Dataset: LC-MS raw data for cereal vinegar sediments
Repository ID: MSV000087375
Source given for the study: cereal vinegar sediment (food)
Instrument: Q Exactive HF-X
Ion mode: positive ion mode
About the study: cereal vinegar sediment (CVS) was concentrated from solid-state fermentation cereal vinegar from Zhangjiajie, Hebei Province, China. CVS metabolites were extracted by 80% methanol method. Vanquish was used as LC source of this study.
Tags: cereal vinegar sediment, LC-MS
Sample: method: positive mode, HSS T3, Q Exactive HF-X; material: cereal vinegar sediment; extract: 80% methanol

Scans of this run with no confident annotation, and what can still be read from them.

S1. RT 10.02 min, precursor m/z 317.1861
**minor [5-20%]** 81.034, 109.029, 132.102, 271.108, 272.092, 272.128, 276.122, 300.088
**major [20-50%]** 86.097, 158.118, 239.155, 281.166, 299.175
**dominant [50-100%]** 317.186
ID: Likely metal adduct ion. (p = 0.55)

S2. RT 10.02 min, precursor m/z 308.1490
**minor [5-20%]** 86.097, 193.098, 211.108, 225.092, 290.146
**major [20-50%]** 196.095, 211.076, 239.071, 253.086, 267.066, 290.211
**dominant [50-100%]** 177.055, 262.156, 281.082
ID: Tentative composition C16H22NO5+. This scan alone may not settle the call.

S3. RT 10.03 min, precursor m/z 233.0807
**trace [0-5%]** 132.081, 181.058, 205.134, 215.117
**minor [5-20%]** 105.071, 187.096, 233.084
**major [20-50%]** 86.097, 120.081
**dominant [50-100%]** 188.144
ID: Small ions: 105.071 C8H9+, 86.097 C5H12N+. Often a marker: 86.097 (leucine or isoleucine immonium); isomers are possible. No formula scored well. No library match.

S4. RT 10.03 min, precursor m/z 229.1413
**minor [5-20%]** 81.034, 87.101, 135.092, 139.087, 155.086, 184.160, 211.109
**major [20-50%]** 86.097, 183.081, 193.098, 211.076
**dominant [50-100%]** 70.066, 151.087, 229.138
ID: Small ions: 135.092 C8H11N2+, 86.097 C5H12N+, 70.066 C4H8N+. Often a marker: 86.097 (leucine or isoleucine immonium), 70.066 (proline immonium); isomers are possible. No formula scored well. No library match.

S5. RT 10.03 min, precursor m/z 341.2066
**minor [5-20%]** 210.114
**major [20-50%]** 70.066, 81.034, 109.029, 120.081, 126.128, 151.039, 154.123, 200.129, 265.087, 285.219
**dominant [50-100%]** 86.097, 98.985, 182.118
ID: Likely formula C17H28N2O5 ([M+H]+, ion C17H29N2O5+). This scan alone may not settle the call. (p = 0.74).
Peaks: 70.066 C4H8N+; 81.034 C5H5O+; 86.097 C5H12N+; 109.029 C6H5O2+; 120.081 C8H10N+; 126.128 C8H16N+; 151.039 C8H7O3+; 154.123 C9H16NO+; 182.118 C10H16NO2+; 200.129 C10H18NO3+; 210.114 C11H16NO3+; 285.219 C15H29N2O3+ (loss of C2O2)

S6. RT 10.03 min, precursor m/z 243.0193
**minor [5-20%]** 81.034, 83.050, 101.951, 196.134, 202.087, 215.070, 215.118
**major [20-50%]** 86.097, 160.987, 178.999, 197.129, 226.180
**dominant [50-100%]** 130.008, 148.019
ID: Small ions: 83.050 C5H7O+. No formula scored well. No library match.

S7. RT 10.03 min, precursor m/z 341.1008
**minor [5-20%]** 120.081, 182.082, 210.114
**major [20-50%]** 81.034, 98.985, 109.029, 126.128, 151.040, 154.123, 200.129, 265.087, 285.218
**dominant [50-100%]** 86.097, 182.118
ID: Small ions: 154.123 C9H16NO+, 126.128 C8H16N+, 120.081 C8H10N+, 109.029 C6H5O2+, 86.097 C5H12N+. Often a marker: 120.081 (phenylalanine immonium), 86.097 (leucine or isoleucine immonium); isomers are possible. Ranked ion formulas (unconfirmed): C13H18N4O5P+ (score 0.09, explains 84%). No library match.

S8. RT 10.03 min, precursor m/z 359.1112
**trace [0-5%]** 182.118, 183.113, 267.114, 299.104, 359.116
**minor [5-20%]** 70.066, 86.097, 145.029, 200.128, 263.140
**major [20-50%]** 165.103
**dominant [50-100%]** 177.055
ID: Small ions: 165.103 C9H13N2O+, 86.097 C5H12N+, 70.066 C4H8N+. No formula scored well. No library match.

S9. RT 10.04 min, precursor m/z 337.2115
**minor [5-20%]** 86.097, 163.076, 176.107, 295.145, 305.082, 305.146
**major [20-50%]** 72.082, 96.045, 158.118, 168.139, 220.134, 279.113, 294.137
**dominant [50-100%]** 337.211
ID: Small ions: 168.139 C10H18NO+, 158.118 C8H16NO2+, 96.045 C5H6NO+, 86.097 C5H12N+, 72.082 C4H10N+. Often a marker: 86.097 (leucine or isoleucine immonium); isomers are possible. No formula scored well. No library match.

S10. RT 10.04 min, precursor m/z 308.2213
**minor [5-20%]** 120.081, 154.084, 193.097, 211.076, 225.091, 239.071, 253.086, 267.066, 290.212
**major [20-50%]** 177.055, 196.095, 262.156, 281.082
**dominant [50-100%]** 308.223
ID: Mass differences fit H2O to 290.212. Small ions: 120.081 C8H10N+. Often a marker: 120.081 (phenylalanine immonium); isomers are possible. No formula scored well. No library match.

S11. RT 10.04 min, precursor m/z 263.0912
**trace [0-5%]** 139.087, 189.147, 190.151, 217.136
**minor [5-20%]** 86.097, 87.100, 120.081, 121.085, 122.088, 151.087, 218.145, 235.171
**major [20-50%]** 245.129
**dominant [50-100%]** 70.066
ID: Small ions: 151.087 C8H11N2O+, 120.081 C8H10N+, 86.097 C5H12N+, 70.066 C4H8N+. Often a marker: 120.081 (phenylalanine immonium), 70.066 (proline immonium); isomers are possible. No formula scored well. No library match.

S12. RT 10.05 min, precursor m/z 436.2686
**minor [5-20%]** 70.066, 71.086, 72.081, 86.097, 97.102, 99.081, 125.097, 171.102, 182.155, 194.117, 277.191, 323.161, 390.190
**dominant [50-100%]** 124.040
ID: Ranked ion formulas (unconfirmed): C24H38NO6+ (score 0.59, explains 71%). Assuming C24H38NO6+: fragment formulas: 194.117 C11H16NO2+, 182.155 C11H20NO+, 171.102 C9H15O3+, 125.097 C8H13O+, 99.081 C6H11O+, 97.102 C7H13+, 71.086 C5H11+. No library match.

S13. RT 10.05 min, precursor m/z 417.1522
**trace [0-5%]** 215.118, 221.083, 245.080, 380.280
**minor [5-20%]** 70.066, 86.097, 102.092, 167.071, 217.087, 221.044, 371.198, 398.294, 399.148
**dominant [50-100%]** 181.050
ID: Small ions: 167.071 C9H11O3+, 102.092 C5H12NO+, 86.097 C5H12N+, 70.066 C4H8N+. Often a marker: 86.097 (leucine or isoleucine immonium); isomers are possible. No formula scored well. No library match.

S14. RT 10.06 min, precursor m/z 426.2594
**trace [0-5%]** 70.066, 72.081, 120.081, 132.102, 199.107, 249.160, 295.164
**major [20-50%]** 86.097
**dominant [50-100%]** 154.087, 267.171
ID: Ranked ion formulas (unconfirmed): C21H36N3O6+ (score 0.51, explains 75%). The first would be C21H35N3O6 as [M+H]+. Assuming C21H36N3O6+: fragment formulas: 267.171 C14H23N2O3+, 154.087 C8H12NO2+, 120.081 C8H10N+, 86.097 C5H12N+. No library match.

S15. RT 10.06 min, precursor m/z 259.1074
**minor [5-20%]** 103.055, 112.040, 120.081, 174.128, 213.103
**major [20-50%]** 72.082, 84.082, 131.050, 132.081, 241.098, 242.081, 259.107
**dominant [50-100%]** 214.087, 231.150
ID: Likely formula C14H14N2O3 ([M+H]+, ion C14H15N2O3+). (p = 0.85).
Peaks: 72.082 C4H10N+; 84.082 C5H10N+; 103.055 C8H7+; 112.040 C5H6NO2+; 120.081 C8H10N+; 131.050 C9H7O+; 132.081 C9H10N+; 213.103 C13H13N2O+ (loss of CH2O2); 214.087 C13H12NO2+ (loss of CH3NO); 241.098 C14H13N2O2+ (loss of H2O); 259.107 C14H15N2O3+ precursor

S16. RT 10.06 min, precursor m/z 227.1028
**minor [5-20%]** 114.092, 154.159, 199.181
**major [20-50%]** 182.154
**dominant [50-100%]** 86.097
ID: Small ions: 114.092 C6H12NO+, 86.097 C5H12N+. Often a marker: 86.097 (leucine or isoleucine immonium); isomers are possible. No formula scored well. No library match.

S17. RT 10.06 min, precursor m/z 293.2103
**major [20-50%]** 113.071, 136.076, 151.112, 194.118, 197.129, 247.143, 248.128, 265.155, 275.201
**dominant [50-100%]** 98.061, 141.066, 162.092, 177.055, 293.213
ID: Mass differences fit H2O to 275.201. Small ions: 151.112 C10H15O+. No formula scored well. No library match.

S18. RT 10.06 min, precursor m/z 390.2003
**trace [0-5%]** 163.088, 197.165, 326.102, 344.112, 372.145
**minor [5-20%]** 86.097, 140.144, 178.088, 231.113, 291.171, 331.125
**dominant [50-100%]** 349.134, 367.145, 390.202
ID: Tentative composition C18H29N3NaO5+. This ion alone may not settle the call. Much of the strong signal is not assigned to this ion.

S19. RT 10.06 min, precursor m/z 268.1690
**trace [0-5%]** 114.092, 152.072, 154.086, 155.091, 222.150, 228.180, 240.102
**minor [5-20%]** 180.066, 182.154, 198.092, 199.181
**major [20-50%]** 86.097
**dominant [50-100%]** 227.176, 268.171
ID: Tentative composition C18H22NO+.

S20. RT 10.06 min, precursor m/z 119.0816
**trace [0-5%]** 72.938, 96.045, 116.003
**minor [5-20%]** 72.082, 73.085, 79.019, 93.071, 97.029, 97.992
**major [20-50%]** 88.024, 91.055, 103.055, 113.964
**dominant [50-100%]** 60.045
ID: Tentative composition C4H11N2O2+. This ion alone may not settle the call. Much of the strong signal is not assigned to this ion.

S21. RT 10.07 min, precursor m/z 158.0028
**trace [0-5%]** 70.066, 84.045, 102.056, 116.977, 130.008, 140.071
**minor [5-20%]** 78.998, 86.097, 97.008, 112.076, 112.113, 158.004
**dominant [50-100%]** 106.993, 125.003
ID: No formula scored well. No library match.

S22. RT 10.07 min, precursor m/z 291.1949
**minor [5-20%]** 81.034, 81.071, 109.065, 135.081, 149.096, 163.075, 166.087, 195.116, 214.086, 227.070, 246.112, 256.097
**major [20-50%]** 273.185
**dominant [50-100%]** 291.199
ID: Mass differences fit H2O to 273.185. Small ions: 135.081 C9H11O+, 109.065 C7H9O+, 81.071 C6H9+, 81.034 C5H5O+. No formula scored well. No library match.

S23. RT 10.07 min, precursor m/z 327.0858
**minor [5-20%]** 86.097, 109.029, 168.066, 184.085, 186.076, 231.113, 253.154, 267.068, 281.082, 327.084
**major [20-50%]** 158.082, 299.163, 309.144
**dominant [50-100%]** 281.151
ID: Small ions: 158.082 C7H12NO3+, 109.029 C6H5O2+, 86.097 C5H12N+. No formula scored well. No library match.

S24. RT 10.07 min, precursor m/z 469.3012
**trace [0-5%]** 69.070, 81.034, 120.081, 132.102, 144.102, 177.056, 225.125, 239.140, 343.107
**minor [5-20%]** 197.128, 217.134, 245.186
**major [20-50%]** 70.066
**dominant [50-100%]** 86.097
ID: Small ions: 86.097 C5H12N+, 70.066 C4H8N+. Often a marker: 86.097 (leucine or isoleucine immonium), 70.066 (proline immonium); isomers are possible. Ranked ion formulas (unconfirmed): C23H41N4O6+ (score 0.08, explains 77%). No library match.

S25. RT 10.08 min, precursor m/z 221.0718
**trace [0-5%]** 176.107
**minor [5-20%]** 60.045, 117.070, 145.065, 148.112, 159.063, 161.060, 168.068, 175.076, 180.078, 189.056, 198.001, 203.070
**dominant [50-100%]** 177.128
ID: Small ions: 117.070 C9H9+. No formula scored well. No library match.

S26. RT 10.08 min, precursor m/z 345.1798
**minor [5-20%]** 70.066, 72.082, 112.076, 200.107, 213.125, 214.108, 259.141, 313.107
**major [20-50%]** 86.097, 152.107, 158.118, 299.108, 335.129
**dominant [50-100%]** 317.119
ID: Tentative composition C19H25N2O4+. The call may need more than this one scan.

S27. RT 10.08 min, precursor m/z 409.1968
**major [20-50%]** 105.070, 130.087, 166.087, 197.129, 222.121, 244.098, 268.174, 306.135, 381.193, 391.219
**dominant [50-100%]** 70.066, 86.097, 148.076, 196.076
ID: Small ions: 166.087 C9H12NO2+, 130.087 C6H12NO2+, 105.070 C8H9+, 86.097 C5H12N+, 70.066 C4H8N+. Often a marker: 86.097 (leucine or isoleucine immonium), 70.066 (proline immonium); isomers are possible. No formula scored well. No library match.

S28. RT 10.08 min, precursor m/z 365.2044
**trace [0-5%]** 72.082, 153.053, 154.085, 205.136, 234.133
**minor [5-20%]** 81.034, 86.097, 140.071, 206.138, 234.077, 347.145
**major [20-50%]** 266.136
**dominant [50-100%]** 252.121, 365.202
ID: Small ions: 81.034 C5H5O+. No formula scored well. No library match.

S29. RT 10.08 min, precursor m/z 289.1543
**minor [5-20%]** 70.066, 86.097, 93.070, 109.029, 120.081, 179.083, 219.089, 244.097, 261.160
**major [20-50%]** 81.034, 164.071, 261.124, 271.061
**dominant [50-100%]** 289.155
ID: Composition C16H21N2O3+; not identified further. This scan alone may not settle the call. (p = 0.96).
Peaks: 70.066 C4H8N+; 81.034 C5H5O+; 86.097 C5H12N+; 93.070 C7H9+; 109.029 C6H5O2+; 120.081 C8H10N+; 164.071 C9H10NO2+; 179.083 C9H11N2O2+; 244.097 C14H14NO3+ (loss of C2H7N); 261.124 C14H17N2O3+ (loss of C2H4); 289.155 C16H21N2O3+ precursor
